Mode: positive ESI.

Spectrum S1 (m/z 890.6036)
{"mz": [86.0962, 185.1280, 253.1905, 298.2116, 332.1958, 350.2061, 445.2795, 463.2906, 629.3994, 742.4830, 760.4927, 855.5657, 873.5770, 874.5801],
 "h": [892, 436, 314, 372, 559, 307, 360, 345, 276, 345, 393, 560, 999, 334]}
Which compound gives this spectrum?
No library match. No confident formula. Neutral losses: NH3 to 873.5770, H2O + NH3 to 855.5657. By mass alone: 86.0962 C5H12N+. Commonly read as 86.0962 (leucine or isoleucine immonium), though other structures fit. RT 5.9 min.

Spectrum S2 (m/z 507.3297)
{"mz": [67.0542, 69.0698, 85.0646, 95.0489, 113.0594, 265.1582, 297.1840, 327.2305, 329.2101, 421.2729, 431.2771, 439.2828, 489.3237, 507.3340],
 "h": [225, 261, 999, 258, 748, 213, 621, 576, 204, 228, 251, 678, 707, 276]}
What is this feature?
Ion C29H47O7+, likely [M+H]+ of C29H46O7; structure open. Estimated probability 0.86. RT 5.9 min.
Peak formulas, by exact mass: m/z 507.3340 C29H47O7+ (precursor) | m/z 439.2828 C28H39O4+ loss of CH8O3 | m/z 431.2771 C26H39O5+ loss of C3H8O2 | m/z 421.2729 C28H37O3+ loss of CH10O4 | m/z 329.2101 C21H29O3+ loss of C8H18O4 | m/z 327.2305 C22H31O2+ loss of C7H16O5 | m/z 265.1582 C19H21O+ | m/z 113.0594 C6H9O2+ | m/z 95.0489 C6H7O+ | m/z 85.0646 C5H9O+ | m/z 69.0698 C5H9+ | m/z 67.0542 C5H7+

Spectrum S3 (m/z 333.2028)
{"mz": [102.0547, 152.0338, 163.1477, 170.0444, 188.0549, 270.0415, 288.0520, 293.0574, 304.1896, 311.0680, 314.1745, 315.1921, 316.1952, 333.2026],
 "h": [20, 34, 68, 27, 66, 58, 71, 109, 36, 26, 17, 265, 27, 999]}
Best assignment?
Tentative composition C18H30NaO4+. This scan alone may not settle the call. RT 5.9 min.

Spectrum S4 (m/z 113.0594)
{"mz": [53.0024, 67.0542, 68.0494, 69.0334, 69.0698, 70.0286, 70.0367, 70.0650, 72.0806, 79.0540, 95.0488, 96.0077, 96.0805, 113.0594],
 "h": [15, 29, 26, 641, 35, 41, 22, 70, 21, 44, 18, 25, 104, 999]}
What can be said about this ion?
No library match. No confident formula. By mass alone: 79.0540 C6H7+, 70.0286 C3H4NO+, 69.0698 C5H9+, 69.0334 C4H5O+. RT 5.9 min.

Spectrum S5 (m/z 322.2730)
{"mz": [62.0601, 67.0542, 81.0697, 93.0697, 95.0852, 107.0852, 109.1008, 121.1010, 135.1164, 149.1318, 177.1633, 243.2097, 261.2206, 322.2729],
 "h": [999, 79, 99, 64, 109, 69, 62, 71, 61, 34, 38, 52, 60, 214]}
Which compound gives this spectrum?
A weak lead: NAE 18:3, C20H35NO2, [M+H]+. Estimated probability 0.97. RT 5.9 min.
Peak formulas, by exact mass: m/z 322.2729 C20H36NO2+ (precursor) | m/z 261.2206 C18H29O+ loss of C2H7NO | m/z 243.2097 C18H27+ loss of C2H9NO2 | m/z 135.1164 C10H15+ loss of C10H21NO2 | m/z 109.1008 C8H13+ | m/z 107.0852 C8H11+ | m/z 95.0852 C7H11+ | m/z 93.0697 C7H9+ | m/z 81.0697 C6H9+ | m/z 67.0542 C5H7+ | m/z 62.0601 C2H8NO+

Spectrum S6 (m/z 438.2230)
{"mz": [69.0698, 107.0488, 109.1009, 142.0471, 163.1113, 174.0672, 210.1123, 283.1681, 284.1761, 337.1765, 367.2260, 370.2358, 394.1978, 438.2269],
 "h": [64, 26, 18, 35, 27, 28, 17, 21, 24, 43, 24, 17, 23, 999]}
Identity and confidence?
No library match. No confident formula. By mass alone: 163.1113 C11H15O+, 109.1009 C8H13+, 107.0488 C7H7O+, 69.0698 C5H9+. RT 5.9 min.

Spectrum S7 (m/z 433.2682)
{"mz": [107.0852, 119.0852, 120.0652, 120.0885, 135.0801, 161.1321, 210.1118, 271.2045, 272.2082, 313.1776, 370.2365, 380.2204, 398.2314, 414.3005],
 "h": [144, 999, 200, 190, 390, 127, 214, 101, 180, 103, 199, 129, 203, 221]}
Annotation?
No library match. Tentative formulas, best first: C24H37N2O5+, score 0.66. Assuming C24H37N2O5+: fragments: 398.2314 C24H32NO4+, 380.2204 C24H30NO3+, 370.2365 C23H32NO3+, 271.2045 C19H27O+, 210.1118 C11H16NO3+, 161.1321 C12H17+, 135.0801 C9H11O+, 120.0652 C4H10NO3+, 119.0852 C9H11+, 107.0852 C8H11+. Neutral losses: H2O + NH3 to 398.2314. RT 5.9 min.

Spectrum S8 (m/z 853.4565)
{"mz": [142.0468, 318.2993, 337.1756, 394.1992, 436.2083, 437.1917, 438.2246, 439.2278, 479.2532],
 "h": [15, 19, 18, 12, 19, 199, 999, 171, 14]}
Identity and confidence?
Tentative composition C48H66N2NaO10+. This ion alone may not settle the call. Estimated probability 0.68. RT 6.0 min.
Peak formulas, by exact mass: m/z 438.2246 C24H33NNaO5+

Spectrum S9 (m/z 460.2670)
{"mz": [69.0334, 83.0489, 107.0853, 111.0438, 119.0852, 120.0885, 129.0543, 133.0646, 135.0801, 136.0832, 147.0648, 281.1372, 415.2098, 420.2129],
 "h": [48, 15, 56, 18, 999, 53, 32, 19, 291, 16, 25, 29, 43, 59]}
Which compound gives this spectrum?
Tentative composition C26H38NO6+. This scan alone may not settle the call. Estimated probability 0.71. RT 6.0 min.
Peak formulas, by exact mass: m/z 415.2098 C24H31O6+ loss of C2H7N | m/z 135.0801 C9H11O+ | m/z 119.0852 C9H11+ | m/z 107.0853 C8H11+ | m/z 69.0334 C4H5O+

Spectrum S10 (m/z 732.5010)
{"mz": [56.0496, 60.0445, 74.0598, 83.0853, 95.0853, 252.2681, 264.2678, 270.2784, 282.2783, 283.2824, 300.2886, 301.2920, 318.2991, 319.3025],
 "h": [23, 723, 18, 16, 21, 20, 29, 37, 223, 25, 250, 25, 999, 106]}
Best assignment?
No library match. Tentative formulas, best first: C42H70NO9+, score 0.36. By mass alone: 60.0445 C2H6NO+. RT 6.0 min.

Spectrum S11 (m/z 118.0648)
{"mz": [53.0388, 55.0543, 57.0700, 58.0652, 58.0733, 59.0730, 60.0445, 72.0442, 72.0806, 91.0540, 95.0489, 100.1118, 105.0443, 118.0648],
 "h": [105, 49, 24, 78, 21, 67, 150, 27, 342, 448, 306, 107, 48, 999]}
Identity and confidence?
Tentative composition C8H8N+. RT 6.0 min.

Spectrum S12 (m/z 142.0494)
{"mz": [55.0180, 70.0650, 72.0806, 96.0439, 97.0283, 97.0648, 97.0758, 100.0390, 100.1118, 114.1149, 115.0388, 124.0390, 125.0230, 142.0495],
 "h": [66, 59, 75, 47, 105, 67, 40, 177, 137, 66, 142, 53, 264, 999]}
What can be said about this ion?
Ion formula C6H8NO3+; adduct and structure open. This scan alone may not settle the call. Estimated probability 0.97. RT 6.0 min.
Peak formulas, by exact mass: m/z 142.0495 C6H8NO3+ (precursor) | m/z 125.0230 C6H5O3+ loss of NH3 | m/z 124.0390 C6H6NO2+ loss of H2O | m/z 115.0388 C5H7O3+ loss of HCN | m/z 100.0390 C4H6NO2+ loss of C2H2O | m/z 97.0283 C5H5O2+ loss of CH3NO | m/z 96.0439 C5H6NO+ loss of CH2O2 | m/z 70.0650 C4H8N+ loss of C2O3 | m/z 55.0180 C3H3O+ loss of C3H5NO2

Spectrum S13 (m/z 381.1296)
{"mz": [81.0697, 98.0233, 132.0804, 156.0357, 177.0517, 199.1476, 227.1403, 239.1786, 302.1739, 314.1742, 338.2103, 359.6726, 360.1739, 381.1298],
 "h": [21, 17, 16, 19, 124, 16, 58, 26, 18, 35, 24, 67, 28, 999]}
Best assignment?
Ion C20H22NaO6+, likely [M+Na]+ of C20H22O6; structure open. RT 6.0 min.

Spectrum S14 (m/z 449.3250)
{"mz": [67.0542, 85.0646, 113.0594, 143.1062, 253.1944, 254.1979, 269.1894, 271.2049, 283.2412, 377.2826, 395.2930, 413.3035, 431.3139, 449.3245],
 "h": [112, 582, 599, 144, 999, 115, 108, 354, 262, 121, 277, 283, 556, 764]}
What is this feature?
Tentative composition C27H45O5+. Estimated probability 0.59. RT 6.0 min.
Peak formulas, by exact mass: m/z 449.3245 C27H45O5+ (precursor) | m/z 431.3139 C27H43O4+ loss of H2O | m/z 413.3035 C27H41O3+ loss of 2 H2O | m/z 395.2930 C27H39O2+ loss of 3 H2O | m/z 377.2826 C27H37O+ loss of H8O4 | m/z 283.2412 C21H31+ loss of C6H14O5 | m/z 271.2049 C19H27O+ loss of C8H18O4 | m/z 143.1062 C8H15O2+ | m/z 113.0594 C6H9O2+ | m/z 85.0646 C5H9O+ | m/z 67.0542 C5H7+

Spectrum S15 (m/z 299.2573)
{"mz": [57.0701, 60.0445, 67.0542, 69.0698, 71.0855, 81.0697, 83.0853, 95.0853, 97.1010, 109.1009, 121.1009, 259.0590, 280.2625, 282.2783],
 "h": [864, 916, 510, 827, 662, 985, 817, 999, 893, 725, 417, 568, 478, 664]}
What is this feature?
Ion C18H35O3+, likely [M+H]+ of C18H34O3; structure open. Likely class: Fatty Acyls. Estimated probability 0.81. RT 6.1 min.
Peak formulas, by exact mass: m/z 109.1009 C8H13+ loss of C10H22O3 | m/z 97.1010 C7H13+ | m/z 95.0853 C7H11+ | m/z 83.0853 C6H11+ | m/z 81.0697 C6H9+ | m/z 71.0855 C5H11+ | m/z 69.0698 C5H9+ | m/z 67.0542 C5H7+ | m/z 57.0701 C4H9+
Possible structures for C18H34O3 [M+H]+ (probability): 9-Oxooctadecanoic acid, CCCCCCCCCC(=O)CCCCCCCC(=O)O 0.46 | 10-Oxooctadecanoic acid, CCCCCCCCC(=O)CCCCCCCCC(=O)O 0.05 | FA 18:1+1O, CCCCCCCCC1OC1CCCCCCCC(=O)O 0.04 | none of these 0.45

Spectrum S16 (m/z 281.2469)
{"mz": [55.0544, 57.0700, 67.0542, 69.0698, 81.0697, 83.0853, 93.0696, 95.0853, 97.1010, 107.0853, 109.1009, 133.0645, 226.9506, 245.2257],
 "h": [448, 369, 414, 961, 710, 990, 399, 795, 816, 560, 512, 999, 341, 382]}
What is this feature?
Ion formula C18H33O2+; adduct and structure open. Likely class: Fatty Acyls. Estimated probability 1.00. RT 6.1 min.
Peak formulas, by exact mass: m/z 245.2257 C18H29+ loss of 2 H2O | m/z 109.1009 C8H13+ loss of C10H20O2 | m/z 107.0853 C8H11+ loss of C10H22O2 | m/z 97.1010 C7H13+ loss of C11H20O2 | m/z 95.0853 C7H11+ loss of C11H22O2 | m/z 93.0696 C7H9+ loss of C11H24O2 | m/z 83.0853 C6H11+ loss of C12H22O2 | m/z 81.0697 C6H9+ | m/z 69.0698 C5H9+ | m/z 67.0542 C5H7+ | m/z 57.0700 C4H9+ | m/z 55.0544 C4H7+

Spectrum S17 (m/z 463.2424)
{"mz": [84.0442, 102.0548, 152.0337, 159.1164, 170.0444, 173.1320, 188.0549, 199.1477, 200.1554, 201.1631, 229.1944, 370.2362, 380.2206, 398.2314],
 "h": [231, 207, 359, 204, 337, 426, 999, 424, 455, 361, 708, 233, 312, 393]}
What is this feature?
Tentative composition C24H35N2O7+. Estimated probability 0.56. RT 6.1 min.
Peak formulas, by exact mass: m/z 370.2362 C23H32NO3+ loss of CH3NO4 | m/z 229.1944 C17H25+ | m/z 201.1631 C15H21+ | m/z 200.1554 C15H20+• | m/z 199.1477 C15H19+ | m/z 188.0549 C7H10NO5+ | m/z 173.1320 C13H17+ | m/z 170.0444 C7H8NO4+ | m/z 159.1164 C12H15+ | m/z 152.0337 C7H6NO3+ | m/z 102.0548 C4H8NO2+ | m/z 84.0442 C4H6NO+

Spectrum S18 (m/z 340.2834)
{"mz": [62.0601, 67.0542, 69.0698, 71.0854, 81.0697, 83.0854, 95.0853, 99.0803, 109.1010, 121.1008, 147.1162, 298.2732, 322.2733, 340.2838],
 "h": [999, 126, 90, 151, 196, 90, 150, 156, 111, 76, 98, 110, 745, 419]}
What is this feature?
Ion C20H38NO3+, likely [M+H]+ of C20H37NO3; structure open. Likely class: Organonitrogen compounds. Estimated probability 0.93. RT 6.1 min.
Peak formulas, by exact mass: m/z 340.2838 C20H38NO3+ (precursor) | m/z 322.2733 C20H36NO2+ loss of H2O | m/z 298.2732 C18H36NO2+ loss of C2H2O | m/z 147.1162 C11H15+ loss of C9H23NO3 | m/z 109.1010 C8H13+ | m/z 99.0803 C6H11O+ | m/z 95.0853 C7H11+ | m/z 83.0854 C6H11+ | m/z 81.0697 C6H9+ | m/z 71.0854 C5H11+ | m/z 69.0698 C5H9+ | m/z 67.0542 C5H7+ | m/z 62.0601 C2H8NO+

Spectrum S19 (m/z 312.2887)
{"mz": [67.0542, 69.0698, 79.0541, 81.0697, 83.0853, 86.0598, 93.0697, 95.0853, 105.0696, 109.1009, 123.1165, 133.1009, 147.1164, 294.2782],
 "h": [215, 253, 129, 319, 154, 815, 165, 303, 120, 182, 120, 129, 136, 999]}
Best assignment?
A weak lead: SPB 19:2;O2, C19H37NO2, [M+H]+. Estimated probability 0.88. RT 6.1 min.
Peak formulas, by exact mass: m/z 294.2782 C19H36NO+ loss of H2O | m/z 147.1164 C11H15+ loss of C8H23NO2 | m/z 133.1009 C10H13+ loss of C9H25NO2 | m/z 123.1165 C9H15+ loss of C10H23NO2 | m/z 109.1009 C8H13+ | m/z 105.0696 C8H9+ | m/z 95.0853 C7H11+ | m/z 93.0697 C7H9+ | m/z 86.0598 C4H8NO+ | m/z 83.0853 C6H11+ | m/z 81.0697 C6H9+ | m/z 79.0541 C6H7+ | m/z 69.0698 C5H9+ | m/z 67.0542 C5H7+

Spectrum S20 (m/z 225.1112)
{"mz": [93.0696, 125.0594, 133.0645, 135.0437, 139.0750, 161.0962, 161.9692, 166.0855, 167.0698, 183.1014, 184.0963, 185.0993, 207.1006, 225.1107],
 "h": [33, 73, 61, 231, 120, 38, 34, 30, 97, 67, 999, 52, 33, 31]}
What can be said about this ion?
Ion C12H17O4+, likely [M+H]+ of C12H16O4; structure open. Much of the strong signal is not assigned to this ion. RT 6.2 min.

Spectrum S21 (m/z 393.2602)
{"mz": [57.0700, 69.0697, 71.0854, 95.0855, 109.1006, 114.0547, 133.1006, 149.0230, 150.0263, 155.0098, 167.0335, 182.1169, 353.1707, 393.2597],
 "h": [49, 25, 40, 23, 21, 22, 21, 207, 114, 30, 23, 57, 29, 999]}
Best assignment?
Tentative composition C21H38NaO5+. This scan alone may not settle the call. RT 6.2 min.

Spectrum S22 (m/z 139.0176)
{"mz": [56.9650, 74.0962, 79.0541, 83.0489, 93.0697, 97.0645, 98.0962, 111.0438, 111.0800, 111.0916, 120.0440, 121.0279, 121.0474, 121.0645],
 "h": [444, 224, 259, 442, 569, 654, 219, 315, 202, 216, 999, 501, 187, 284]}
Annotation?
Likely calcium adduct ion: CaC4H7N2O+. This scan alone may not settle the call. Estimated probability 0.77. RT 6.2 min.

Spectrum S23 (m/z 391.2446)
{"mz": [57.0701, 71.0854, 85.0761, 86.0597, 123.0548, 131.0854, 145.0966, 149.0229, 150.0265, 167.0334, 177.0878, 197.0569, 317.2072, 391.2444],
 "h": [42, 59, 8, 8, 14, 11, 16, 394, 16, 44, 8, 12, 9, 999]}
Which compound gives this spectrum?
Ion C21H36NaO5+, likely [M+Na]+ of C21H36O5; structure open. This scan alone may not settle the call. Estimated probability 0.88. RT 6.2 min.
Peak formulas, by exact mass: m/z 391.2444 C21H36NaO5+ (precursor) | m/z 167.0334 C8H7O4+ | m/z 149.0229 C8H5O3+ | m/z 71.0854 C5H11+ | m/z 57.0701 C4H9+

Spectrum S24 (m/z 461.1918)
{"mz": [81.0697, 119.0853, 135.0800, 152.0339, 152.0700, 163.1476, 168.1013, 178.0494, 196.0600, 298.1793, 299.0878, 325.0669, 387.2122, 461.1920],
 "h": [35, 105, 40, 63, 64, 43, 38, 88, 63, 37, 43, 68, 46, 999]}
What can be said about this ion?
Tentative composition C26H30NaO6+. This scan alone may not settle the call. RT 6.2 min.

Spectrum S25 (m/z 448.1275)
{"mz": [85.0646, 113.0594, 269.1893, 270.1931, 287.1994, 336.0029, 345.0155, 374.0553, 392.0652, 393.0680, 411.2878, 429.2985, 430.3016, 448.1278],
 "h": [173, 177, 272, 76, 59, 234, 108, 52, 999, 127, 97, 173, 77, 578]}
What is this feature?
Reads as metal adduct ion. Estimated probability 0.50. RT 6.2 min.

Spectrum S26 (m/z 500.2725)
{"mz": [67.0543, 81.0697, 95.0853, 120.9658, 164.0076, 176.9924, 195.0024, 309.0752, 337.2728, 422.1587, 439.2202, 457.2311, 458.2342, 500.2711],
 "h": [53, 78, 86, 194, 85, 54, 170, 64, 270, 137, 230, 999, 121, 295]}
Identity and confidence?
A weak lead: LPE 18:2, C23H44NO7P, [M+Na]+. Estimated probability 0.51. RT 6.2 min.
Peak formulas, by exact mass: m/z 500.2711 C23H44NNaO7P+ (precursor) | m/z 457.2311 C21H39NaO7P+ loss of C2H5N | m/z 439.2202 C21H37NaO6P+ loss of C2H7NO | m/z 337.2728 C21H37O3+ loss of C2H7NNaO4P | m/z 195.0024 C3H9NaO6P+ | m/z 176.9924 C3H7NaO5P+ | m/z 164.0076 C2H8NNaO4P+ | m/z 95.0853 C7H11+ | m/z 81.0697 C6H9+ | m/z 67.0543 C5H7+

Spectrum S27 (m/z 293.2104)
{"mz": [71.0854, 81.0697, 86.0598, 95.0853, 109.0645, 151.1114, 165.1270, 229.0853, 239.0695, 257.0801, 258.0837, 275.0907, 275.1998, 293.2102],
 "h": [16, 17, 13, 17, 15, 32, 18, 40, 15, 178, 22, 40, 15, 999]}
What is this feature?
Ion formula C18H29O3+; adduct and structure open. RT 6.2 min.

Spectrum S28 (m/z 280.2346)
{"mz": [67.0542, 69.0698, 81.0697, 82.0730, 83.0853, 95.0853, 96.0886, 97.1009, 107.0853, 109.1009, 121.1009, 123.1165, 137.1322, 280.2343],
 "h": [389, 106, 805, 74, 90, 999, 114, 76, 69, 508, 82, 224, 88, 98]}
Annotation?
Ion formula C18H31O2+; adduct and structure open. Likely class: Fatty Acyls. The selected precursor is its M+1 isotope peak. Estimated probability 0.93. RT 6.2 min.

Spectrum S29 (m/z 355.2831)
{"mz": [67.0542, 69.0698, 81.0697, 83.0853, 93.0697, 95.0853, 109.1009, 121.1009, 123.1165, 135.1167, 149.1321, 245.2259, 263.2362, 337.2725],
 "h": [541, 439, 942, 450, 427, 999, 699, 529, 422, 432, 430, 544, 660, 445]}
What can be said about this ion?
Ion C21H39O4+, likely [M+H]+ of C21H38O4; structure open. Estimated probability 0.95. RT 6.2 min.
Peak formulas, by exact mass: m/z 337.2725 C21H37O3+ loss of H2O | m/z 263.2362 C18H31O+ loss of C3H8O3 | m/z 245.2259 C18H29+ loss of C3H10O4 | m/z 149.1321 C11H17+ | m/z 135.1167 C10H15+ | m/z 123.1165 C9H15+ | m/z 109.1009 C8H13+ | m/z 95.0853 C7H11+ | m/z 93.0697 C7H9+ | m/z 83.0853 C6H11+ | m/z 81.0697 C6H9+ | m/z 69.0698 C5H9+ | m/z 67.0542 C5H7+

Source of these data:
Source: Alternaria
Instrument: Q Exactive
Study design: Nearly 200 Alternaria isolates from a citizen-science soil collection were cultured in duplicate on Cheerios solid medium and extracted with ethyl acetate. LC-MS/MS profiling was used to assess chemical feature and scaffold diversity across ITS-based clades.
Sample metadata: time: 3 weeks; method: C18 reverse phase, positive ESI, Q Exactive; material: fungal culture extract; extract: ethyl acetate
Dataset: Chemical and Genetic Fungal Diversity
